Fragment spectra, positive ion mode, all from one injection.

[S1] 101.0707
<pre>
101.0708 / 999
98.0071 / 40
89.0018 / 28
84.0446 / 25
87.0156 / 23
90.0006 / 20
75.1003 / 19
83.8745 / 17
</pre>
Ion formula probably C4H9N2O+. A better scan would help confirm this. Eluted at 588 s.

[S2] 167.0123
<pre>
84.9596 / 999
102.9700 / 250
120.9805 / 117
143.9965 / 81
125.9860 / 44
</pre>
Reads as inorganic or metal-containing ion. Eluted at 589 s.

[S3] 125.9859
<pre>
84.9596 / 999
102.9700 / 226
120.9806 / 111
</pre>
Probably not a sample metabolite as such: calcium adduct ion, CaC3H4NO2+. Eluted at 589 s.

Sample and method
Source: Homo sapiens
Instrument: Q Exactive
Clinical group: no disease reported
Method: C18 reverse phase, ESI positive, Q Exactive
Material: tooth powder
Extract: methanol-water (1:1)
Data set: phase2 1000 teeth
